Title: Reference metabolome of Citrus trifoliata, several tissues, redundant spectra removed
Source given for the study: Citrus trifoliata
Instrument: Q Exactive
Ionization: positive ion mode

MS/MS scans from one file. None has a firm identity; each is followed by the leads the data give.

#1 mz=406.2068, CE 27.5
Mz 70.066 RelativeIntensity 44
Mz 81.034 RelativeIntensity 29 id C5H5O+
Mz 95.050 RelativeIntensity 11 id C6H7O+
Mz 136.076 RelativeIntensity 12
Mz 167.070 RelativeIntensity 100 id C9H11O3+
Mz 177.091 RelativeIntensity 11 id C11H13O2+
Mz 193.123 RelativeIntensity 20 id C12H17O2+
Mz 209.118 RelativeIntensity 24 id C12H17O3+
Mz 227.129 RelativeIntensity 14 id C12H19O4+
Mz 259.111 RelativeIntensity 14
Assignment: Best ion formula, uncertain: C18H32NO9+.

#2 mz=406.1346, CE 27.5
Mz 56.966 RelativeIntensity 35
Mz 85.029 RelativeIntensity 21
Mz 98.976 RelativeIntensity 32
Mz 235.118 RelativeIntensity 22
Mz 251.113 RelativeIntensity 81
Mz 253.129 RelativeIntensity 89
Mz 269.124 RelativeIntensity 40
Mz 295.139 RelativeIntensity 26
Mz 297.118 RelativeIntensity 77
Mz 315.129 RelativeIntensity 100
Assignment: Tentative formulas, best first: C16H24NO11+ 0.82. If C16H24NO11+: fragments: 297.118 C11H21O9+, 269.124 C10H21O8+, 253.129 C10H21O7+, 251.113 C10H19O7+, 235.118 C10H19O6+, 85.029 C4H5O2+.

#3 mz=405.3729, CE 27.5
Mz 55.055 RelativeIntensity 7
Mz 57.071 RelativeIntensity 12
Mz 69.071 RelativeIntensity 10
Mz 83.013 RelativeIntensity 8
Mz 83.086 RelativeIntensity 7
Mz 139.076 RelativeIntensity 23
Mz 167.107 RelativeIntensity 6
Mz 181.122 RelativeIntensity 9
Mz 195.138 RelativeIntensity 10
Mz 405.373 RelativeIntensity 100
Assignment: By mass alone: 167.107 C10H15O2+, 139.076 C8H11O2+.
